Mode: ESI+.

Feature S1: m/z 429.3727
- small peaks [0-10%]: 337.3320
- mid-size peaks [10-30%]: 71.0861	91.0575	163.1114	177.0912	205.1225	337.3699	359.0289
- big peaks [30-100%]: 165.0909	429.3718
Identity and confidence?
Tentative composition C29H49O2+. (p = 0.58). Retention time: 34 s.
Possible structures (probability): Cc1c(C)c2c(c(C)c1O)C=CC(C)(CCCC(C)CCCC(C)CCCC(C)C)O2 as [M+H]+, p=0.14 | Cc1c(C)c2c(c(C)c1O)CCC(C)(CCCC(C)CCCC(C)CCCC(C)(C)O)O2 as [M+H-H2O]+, p=0.09 | none of these, p=0.77
Peaks: 71.0861 = C5H11+ | 163.1114 = C11H15O+ | 165.0909 = C10H13O2+ | 177.0912 = C11H13O2+ | 205.1225 = C13H17O2+ | 429.3718 = C29H49O2+ (precursor)

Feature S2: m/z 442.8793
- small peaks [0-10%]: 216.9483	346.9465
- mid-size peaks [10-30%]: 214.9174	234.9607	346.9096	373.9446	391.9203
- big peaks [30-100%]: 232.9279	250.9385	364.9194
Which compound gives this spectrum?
Likely inorganic or metal-containing ion. (p = 0.80). Retention time: 104 s.

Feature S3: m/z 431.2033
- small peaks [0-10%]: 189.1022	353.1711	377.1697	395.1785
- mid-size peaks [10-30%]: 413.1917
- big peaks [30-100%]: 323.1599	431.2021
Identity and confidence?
Precursor loses H2O to 413.1917. Ranked ion formulas (unconfirmed): C19H31N2O9+ (score 0.59, explains 84%). Top candidate: [M+H]+ of C19H30N2O9. Under C19H31N2O9+: main product ions: 413.1917 C19H29N2O8+, 377.1697 C19H25N2O6+, 353.1711 C17H25N2O6+, 323.1599 C16H23N2O5+, 189.1022 C11H13N2O+. Retention time: 116 s.

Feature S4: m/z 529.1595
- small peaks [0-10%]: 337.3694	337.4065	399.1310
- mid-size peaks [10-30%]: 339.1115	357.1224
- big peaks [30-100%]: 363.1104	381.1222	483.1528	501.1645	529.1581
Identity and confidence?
Precursor loses CO to 501.1645, CH2O2 to 483.1528. Ranked ion formulas (unconfirmed): C29H25N2O8+ (score 0.39, explains 78%). Retention time: 122 s.

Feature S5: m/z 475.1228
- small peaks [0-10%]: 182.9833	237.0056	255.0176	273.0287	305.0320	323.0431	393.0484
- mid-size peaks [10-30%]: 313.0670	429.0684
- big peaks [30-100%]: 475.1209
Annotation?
The ion is C23H23O11+. A better scan would help confirm this. Retention time: 194 s.

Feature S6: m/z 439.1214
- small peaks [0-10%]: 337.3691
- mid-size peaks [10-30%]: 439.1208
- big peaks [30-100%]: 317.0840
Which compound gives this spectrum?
Tentative composition C18H24NaO11+. (p = 0.74). Retention time: 208 s.
Possible structures for C18H24O11 [M+Na]+ (probability): O=C(OC1OC(COC2OCC(O)C(O)C2O)C(O)C(O)C1O)c1ccccc1, p=0.20 | Paeonicluside, O=Cc1ccccc1OC1OC(COC2OCC(O)C(O)C2O)C(O)C(O)C1O, p=0.06 | O=Cc1ccc(OC2OC(CO)C(O)C(O)C2OC2OCC(O)(CO)C2O)cc1, p=0.05 | O=C(OC1OC(COC2OC(CO)C(O)C2O)C(O)C(O)C1O)c1ccccc1, p=0.04 | none of these, p=0.65
Peaks: 317.0840 = C11H18NaO9+ | 439.1208 = C18H24NaO11+ (precursor)

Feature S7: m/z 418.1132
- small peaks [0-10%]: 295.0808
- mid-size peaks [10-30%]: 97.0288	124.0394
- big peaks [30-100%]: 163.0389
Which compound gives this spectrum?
Tentative composition C20H20NO9+. This ion alone may not settle the call. (p = 0.83). Retention time: 221 s.
Peaks: 97.0288 = C5H5O2+ | 124.0394 = C6H6NO2+ | 163.0389 = C9H7O3+ | 295.0808 = C14H15O7+

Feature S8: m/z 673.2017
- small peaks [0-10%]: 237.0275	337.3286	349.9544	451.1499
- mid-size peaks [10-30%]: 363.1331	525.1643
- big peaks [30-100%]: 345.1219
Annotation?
Tentative composition C29H37O18+. A better scan would help confirm this. Some main peaks are unassigned, so the spectrum may be mixed. Retention time: 222 s.

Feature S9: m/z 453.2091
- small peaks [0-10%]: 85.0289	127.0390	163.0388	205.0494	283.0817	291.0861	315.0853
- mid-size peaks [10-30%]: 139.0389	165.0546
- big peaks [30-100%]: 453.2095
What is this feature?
Low-mass fragments fit 139.0389 C7H7O3+, 127.0390 C6H7O3+, 85.0289 C4H5O2+. Retention time: 226 s.

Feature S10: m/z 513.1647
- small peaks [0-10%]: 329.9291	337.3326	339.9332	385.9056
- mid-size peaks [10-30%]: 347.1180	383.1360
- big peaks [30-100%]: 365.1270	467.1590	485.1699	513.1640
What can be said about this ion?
Precursor loses CO to 485.1699, CH2O2 to 467.1590. Ranked ion formulas (unconfirmed): C29H25N2O7+ (score 0.42, explains 78%); C21H29N4O9S+ (score 0.08, explains 78%). Retention time: 227 s.

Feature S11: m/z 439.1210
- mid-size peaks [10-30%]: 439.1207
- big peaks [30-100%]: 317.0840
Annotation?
Tentative composition C18H24NaO11+. (p = 0.74). Retention time: 233 s.
Possible structures for C18H24O11 [M+Na]+ (probability): O=C(OC1OC(COC2OCC(O)C(O)C2O)C(O)C(O)C1O)c1ccccc1, p=0.19 | Paeonicluside, O=Cc1ccccc1OC1OC(COC2OCC(O)C(O)C2O)C(O)C(O)C1O, p=0.06 | O=Cc1ccc(OC2OC(CO)C(O)C(O)C2OC2OCC(O)(CO)C2O)cc1, p=0.05 | O=C(OC1OC(COC2OC(CO)C(O)C2O)C(O)C(O)C1O)c1ccccc1, p=0.04 | none of these, p=0.66
Peaks: 317.0840 = C11H18NaO9+ | 439.1207 = C18H24NaO11+ (precursor)

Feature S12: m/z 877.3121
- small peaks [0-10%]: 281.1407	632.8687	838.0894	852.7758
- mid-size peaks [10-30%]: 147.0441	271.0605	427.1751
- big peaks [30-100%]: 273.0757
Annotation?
Tentative composition C42H53O20+. This ion alone may not settle the call. (p = 0.61). Retention time: 237 s.
Peaks: 147.0441 = C9H7O2+ | 271.0605 = C15H11O5+ | 273.0757 = C15H13O5+ | 427.1751 = C24H27O7+

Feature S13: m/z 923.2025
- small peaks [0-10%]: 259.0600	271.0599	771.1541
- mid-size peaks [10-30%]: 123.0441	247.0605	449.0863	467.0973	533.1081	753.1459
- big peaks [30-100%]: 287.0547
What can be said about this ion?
Tentatively O=C(O)CC1c2c(O)cc(O)c(C3c4c(O)cc5c(c4OC(c4ccc(O)c(O)c4)C3O)C3c4c(O)cc(O)cc4OC(c4ccc(O)c(O)c4)(O5)C3O)c2OC(c2ccc(O)c(O)c2)C1O or a related isomer (C47H38O20, [M+H]+). Class: Flavonoids. (p = 0.51). Retention time: 238 s.
Possible structures for C47H38O20 [M+H]+ (probability): O=C(O)CC1c2c(O)cc(O)c(C3c4c(O)cc5c(c4OC(c4ccc(O)c(O)c4)C3O)C3c4c(O)cc(O)cc4OC(c4ccc(O)c(O)c4)(O5)C3O)c2OC(c2ccc(O)c(O)c2)C1O, p=0.35 | none of these, p=0.65
Peaks: 123.0441 = C7H7O2+ | 247.0605 = C13H11O5+ | 259.0600 = C14H11O5+ | 271.0599 = C15H11O5+ | 287.0547 = C15H11O6+ | 449.0863 = C24H17O9+ | 467.0973 = C24H19O10+ | 533.1081 = C28H21O11+ | 753.1459 = C39H29O16+ | 771.1541 = C39H31O17+

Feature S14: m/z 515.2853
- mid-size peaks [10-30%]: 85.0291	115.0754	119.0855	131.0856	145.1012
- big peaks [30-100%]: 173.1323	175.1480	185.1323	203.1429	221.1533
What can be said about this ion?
Tentative composition C26H43O10+. (p = 0.79). Retention time: 244 s.
Peaks: 85.0291 = C4H5O2+ | 115.0754 = C6H11O2+ | 119.0855 = C9H11+ | 131.0856 = C10H11+ | 145.1012 = C11H13+ | 173.1323 = C13H17+ | 175.1480 = C13H19+ | 185.1323 = C14H17+ | 203.1429 = C14H19O+ | 221.1533 = C14H21O2+

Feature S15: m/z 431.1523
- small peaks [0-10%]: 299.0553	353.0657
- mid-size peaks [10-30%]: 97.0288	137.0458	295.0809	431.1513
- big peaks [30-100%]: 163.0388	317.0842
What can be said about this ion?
Low-mass fragments fit 137.0458 C5H5N4O+, 97.0288 C5H5O2+. Ranked ion formulas (unconfirmed): C15H23N6O9+ (score 0.33, explains 80%). Retention time: 248 s.

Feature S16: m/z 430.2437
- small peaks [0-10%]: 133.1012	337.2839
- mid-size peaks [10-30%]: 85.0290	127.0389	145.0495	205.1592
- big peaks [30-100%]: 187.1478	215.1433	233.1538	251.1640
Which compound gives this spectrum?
Tentative composition C21H36NO8+. (p = 0.86). Retention time: 252 s.
Peaks: 85.0290 = C4H5O2+ | 127.0389 = C6H7O3+ | 133.1012 = C10H13+ | 145.0495 = C6H9O4+ | 187.1478 = C14H19+ | 205.1592 = C14H21O+ | 215.1433 = C15H19O+ | 233.1538 = C15H21O2+ | 251.1640 = C15H23O3+

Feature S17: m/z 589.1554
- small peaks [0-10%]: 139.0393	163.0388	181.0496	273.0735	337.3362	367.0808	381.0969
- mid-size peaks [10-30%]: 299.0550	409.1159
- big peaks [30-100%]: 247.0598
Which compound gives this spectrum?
C26H30NaO14+; most likely C26H30O14 as [M+Na]+. No structure assigned. A better scan would help confirm this. (p = 0.73). Retention time: 253 s.
Possible structures for C26H30O14 [M+Na]+ (probability): O=C1CC(c2ccc(O)cc2)Oc2c1c(O)c(C1OCC(O)C(O)C1O)c(O)c2C1OC(CO)C(O)C(O)C1O, p=0.05 | O=C1c2c(O)c(C3OC(CO)C(O)C(O)C3O)c(O)c(C3OCC(O)C(O)C3O)c2OC(c2ccccc2)C1O, p=0.03 | O=C1CC(c2ccc(O)cc2)Oc2c1c(O)c(C1OC(CO)C(O)C(O)C1O)c(O)c2C1OCC(O)C(O)C1O, p=0.03 | none of these, p=0.89
Peaks: 139.0393 = C7H7O3+ | 163.0388 = C9H7O3+ | 181.0496 = C9H9O4+ | 247.0598 = C13H11O5+ | 273.0735 = C13H14NaO5+ | 299.0550 = C16H11O6+ | 367.0808 = C20H15O7+ | 381.0969 = C21H17O7+

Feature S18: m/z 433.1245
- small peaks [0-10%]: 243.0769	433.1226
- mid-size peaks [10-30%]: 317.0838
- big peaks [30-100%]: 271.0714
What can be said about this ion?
Precursor loses C6H10O5 to 271.0714. Ranked ion formulas (unconfirmed): C21H25N2O4S2+ (score 0.38, explains 88%). Retention time: 259 s.

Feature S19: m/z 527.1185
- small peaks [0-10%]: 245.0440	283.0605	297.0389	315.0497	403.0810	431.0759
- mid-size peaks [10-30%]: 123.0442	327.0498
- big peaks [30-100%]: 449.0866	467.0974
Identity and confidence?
C26H23O12+; most likely C26H22O12 as [M+H]+. No structure assigned. (p = 0.87). Retention time: 264 s.
Peaks: 123.0442 = C7H7O2+ | 245.0440 = C13H9O5+ | 283.0605 = C16H11O5+ | 297.0389 = C16H9O6+ | 315.0497 = C16H11O7+ | 327.0498 = C17H11O7+ | 403.0810 = C23H15O7+ | 431.0759 = C24H15O8+ loss of C2H8O4 | 449.0866 = C24H17O9+ loss of C2H6O3 | 467.0974 = C24H19O10+ loss of C2H4O2

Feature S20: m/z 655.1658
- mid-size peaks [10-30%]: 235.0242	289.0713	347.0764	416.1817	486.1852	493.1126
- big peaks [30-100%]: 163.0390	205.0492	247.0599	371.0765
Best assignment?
Tentative composition C32H31O15+. (p = 0.59). Retention time: 268 s.
Possible structures for C32H31O15 [M]+ (probability): Malvidin 3-(6''-p-caffeyglucoside), COc1cc(-c2[o+]c3cc(O)cc(O)c3cc2OC2OC(COC(=O)C=Cc3ccc(O)c(O)c3)C(O)C(O)C2O)cc(OC)c1O, p=0.16 | none of these, p=0.84
Peaks: 163.0390 = C9H7O3+ | 205.0492 = C11H9O4+ | 235.0242 = C11H7O6+ | 247.0599 = C13H11O5+ | 289.0713 = C15H13O6+ | 347.0764 = C17H15O8+ | 371.0765 = C19H15O8+ | 493.1126 = C26H21O10+

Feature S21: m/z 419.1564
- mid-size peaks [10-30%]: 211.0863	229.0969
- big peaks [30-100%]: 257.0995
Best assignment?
Ranked ion formulas (unconfirmed): C19H23N4O7+ (score 0.57, explains 88%); C20H27N4O2S2+ (score 0.18, explains 88%). Top candidate: [M+H]+ of C19H22N4O7. Under C19H23N4O7+: fragment formulas: 229.0969 C13H13N2O2+, 211.0863 C13H11N2O+. Retention time: 271 s.

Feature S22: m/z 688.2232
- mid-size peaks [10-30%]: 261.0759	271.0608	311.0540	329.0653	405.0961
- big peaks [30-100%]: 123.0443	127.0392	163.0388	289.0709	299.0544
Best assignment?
Ranked ion formulas (unconfirmed): C33H38NO15+ (score 0.68, explains 88%). Under C33H38NO15+: fragments: 405.0961 C23H17O7+, 329.0653 C17H13O7+, 311.0540 C17H11O6+, 299.0544 C16H11O6+, 289.0709 C15H13O6+, 271.0608 C15H11O5+, 261.0759 C14H13O5+, 163.0388 C9H7O3+, 127.0392 C6H7O3+, 123.0443 C7H7O2+. Retention time: 271 s.

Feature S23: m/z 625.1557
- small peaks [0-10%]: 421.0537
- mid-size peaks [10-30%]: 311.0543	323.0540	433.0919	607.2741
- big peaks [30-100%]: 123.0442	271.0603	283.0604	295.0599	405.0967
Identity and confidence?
Tentative composition C31H29O14+. (p = 0.87). Retention time: 271 s.
Possible structures for C31H28O14 [M+H]+ (probability): O=C(O)C1=CC(O)C(O)C(OC(=O)C2C(c3ccc(O)c(O)c3)Oc3cc(O)cc4c3C2C(O)C(c2ccc(O)c(O)c2)O4)C1, p=0.17 | none of these, p=0.83
Peaks: 123.0442 = C7H7O2+ | 271.0603 = C15H11O5+ | 283.0604 = C16H11O5+ | 295.0599 = C17H11O5+ | 311.0543 = C17H11O6+ | 323.0540 = C18H11O6+ | 405.0967 = C23H17O7+ | 421.0537 = C22H13O9+ | 433.0919 = C24H17O8+

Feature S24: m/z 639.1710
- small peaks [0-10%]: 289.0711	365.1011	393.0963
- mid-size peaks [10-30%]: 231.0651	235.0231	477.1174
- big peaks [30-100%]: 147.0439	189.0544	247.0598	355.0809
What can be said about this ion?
C32H31O14+; most likely C32H30O14 as [M+H]+. No structure assigned. (p = 0.87). Retention time: 285 s.
Peaks: 147.0439 = C9H7O2+ | 189.0544 = C11H9O3+ | 231.0651 = C13H11O4+ | 235.0231 = C11H7O6+ | 247.0598 = C13H11O5+ | 289.0711 = C15H13O6+ | 355.0809 = C19H15O7+ | 365.1011 = C21H17O6+ | 393.0963 = C22H17O7+ | 477.1174 = C26H21O9+

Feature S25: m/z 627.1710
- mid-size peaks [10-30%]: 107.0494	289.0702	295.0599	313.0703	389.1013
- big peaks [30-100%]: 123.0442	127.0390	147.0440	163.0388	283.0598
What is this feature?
C31H31O14+; most likely C31H30O14 as [M+H]+. No structure assigned. (p = 0.87). Retention time: 286 s.
Peaks: 107.0494 = C7H7O+ | 123.0442 = C7H7O2+ | 127.0390 = C6H7O3+ | 147.0440 = C9H7O2+ | 163.0388 = C9H7O3+ | 283.0598 = C16H11O5+ | 289.0702 = C15H13O6+ | 295.0599 = C17H11O5+ | 313.0703 = C17H13O6+ | 389.1013 = C23H17O6+

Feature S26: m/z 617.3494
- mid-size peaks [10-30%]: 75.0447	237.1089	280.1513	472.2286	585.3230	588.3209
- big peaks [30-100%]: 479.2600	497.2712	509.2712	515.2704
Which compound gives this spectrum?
Precursor loses CH4O to 585.3230. Low-mass fragments fit 75.0447 C3H7O2+. Retention time: 287 s.

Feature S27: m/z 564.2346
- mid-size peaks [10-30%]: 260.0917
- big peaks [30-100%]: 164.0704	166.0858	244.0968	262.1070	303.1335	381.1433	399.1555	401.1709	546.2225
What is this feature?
C30H34N3O8+; most likely C30H33N3O8 as [M+H]+. No structure assigned. (p = 0.86). Retention time: 290 s.
Peaks: 164.0704 = C9H10NO2+ | 166.0858 = C9H12NO2+ | 244.0968 = C14H14NO3+ | 260.0917 = C14H14NO4+ | 262.1070 = C14H16NO4+ | 303.1335 = C16H19N2O4+ | 381.1433 = C21H21N2O5+ | 399.1555 = C21H23N2O6+ | 401.1709 = C21H25N2O6+ | 546.2225 = C30H32N3O7+ loss of H2O

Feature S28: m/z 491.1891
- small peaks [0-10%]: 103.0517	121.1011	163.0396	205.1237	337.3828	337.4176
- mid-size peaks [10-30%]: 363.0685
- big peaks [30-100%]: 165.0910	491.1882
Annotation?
Tentative composition C23H32NaO10+. (p = 0.51). Retention time: 299 s.
Peaks: 121.1011 = C9H13+ | 163.0396 = C9H7O3+ | 165.0910 = C10H13O2+ | 363.0685 = C15H16NaO9+ | 491.1882 = C23H32NaO10+ (precursor)

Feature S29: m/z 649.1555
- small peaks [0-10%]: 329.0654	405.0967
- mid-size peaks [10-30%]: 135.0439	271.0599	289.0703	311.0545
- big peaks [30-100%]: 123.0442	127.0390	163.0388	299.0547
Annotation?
C33H29O14+; most likely C33H28O14 as [M+H]+. No structure assigned. (p = 0.75). Retention time: 306 s.
Possible structures for C33H28O14 [M+H]+ (probability): Acremonidin D, COC(=O)c1c(O)ccc(O)c1C(=O)c1c(O)cc(C)c(Cc2c(C)cc(O)c(C(=O)c3c(O)ccc(O)c3C(=O)OC)c2O)c1O, p=0.43 | none of these, p=0.57
Peaks: 123.0442 = C7H7O2+ | 127.0390 = C6H7O3+ | 135.0439 = C8H7O2+ | 163.0388 = C9H7O3+ | 271.0599 = C15H11O5+ | 289.0703 = C15H13O6+ | 299.0547 = C16H11O6+ | 311.0545 = C17H11O6+ | 329.0654 = C17H13O7+ | 405.0967 = C23H17O7+

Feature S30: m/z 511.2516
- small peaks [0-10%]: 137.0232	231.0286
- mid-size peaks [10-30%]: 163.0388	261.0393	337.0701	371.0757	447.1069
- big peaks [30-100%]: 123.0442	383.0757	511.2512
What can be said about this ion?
Tentative composition C24H40NaO10+. (p = 0.59). Retention time: 307 s.
Peaks: 123.0442 = C7H7O2+ | 137.0232 = C7H5O3+ | 163.0388 = C9H7O3+ | 231.0286 = C12H7O5+ | 261.0393 = C13H9O6+ | 511.2512 = C24H40NaO10+ (precursor)

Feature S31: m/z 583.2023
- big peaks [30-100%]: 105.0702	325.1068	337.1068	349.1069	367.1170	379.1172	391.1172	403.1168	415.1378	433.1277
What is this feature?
Likely O=C(CCc1ccccc1)c1c(O)c(C2OC(CO)C(O)C(O)C2O)c(O)c(C2OC(CO)C(O)C(O)C2O)c1O (C27H34O14, [M+H]+). Some main peaks are unassigned, so the spectrum may be mixed. Retention time: 308 s.

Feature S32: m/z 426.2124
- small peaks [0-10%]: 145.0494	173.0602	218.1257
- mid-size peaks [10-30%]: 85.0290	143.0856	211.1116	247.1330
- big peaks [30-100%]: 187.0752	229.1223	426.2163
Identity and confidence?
Ranked ion formulas (unconfirmed): C21H32NO8+ (score 0.90, explains 84%). Top candidate: [M+H]+ of C21H31NO8. Under C21H32NO8+: main product ions: 247.1330 C15H19O3+, 229.1223 C15H17O2+, 211.1116 C15H15O+, 187.0752 C12H11O2+, 173.0602 C11H9O2+, 145.0494 C6H9O4+, 143.0856 C11H11+, 85.0290 C4H5O2+. Retention time: 311 s.

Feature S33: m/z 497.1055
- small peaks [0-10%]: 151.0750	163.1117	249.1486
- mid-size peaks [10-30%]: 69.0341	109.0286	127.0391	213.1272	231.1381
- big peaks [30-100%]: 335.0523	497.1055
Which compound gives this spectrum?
C23H22NaO11+; most likely C23H22O11 as [M+Na]+. No structure assigned. (p = 0.73). Retention time: 313 s.
Peaks: 69.0341 = C4H5O+ | 109.0286 = C6H5O2+ | 127.0391 = C6H7O3+ | 151.0750 = C9H11O2+ | 163.1117 = C11H15O+ | 213.1272 = C15H17O+ | 231.1381 = C15H19O2+ | 335.0523 = C17H12NaO6+ | 497.1055 = C23H22NaO11+ (precursor)

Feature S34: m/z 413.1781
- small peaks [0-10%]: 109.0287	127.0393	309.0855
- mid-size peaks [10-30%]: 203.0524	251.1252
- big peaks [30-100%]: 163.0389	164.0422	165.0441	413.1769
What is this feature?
Tentative composition C18H30NaO9+. A better scan would help confirm this. (p = 0.70). Retention time: 319 s.
Peaks: 109.0287 = C6H5O2+ | 127.0393 = C6H7O3+ | 163.0389 = C9H7O3+ | 203.0524 = C6H12NaO6+ | 251.1252 = C12H20NaO4+ | 413.1769 = C18H30NaO9+ (precursor)

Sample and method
Source: Neoblechnum brasiliense
Mass spectrometer: Orbitrap Fusion
Run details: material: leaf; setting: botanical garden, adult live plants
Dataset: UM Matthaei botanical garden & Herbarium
Tags: Plant peptides
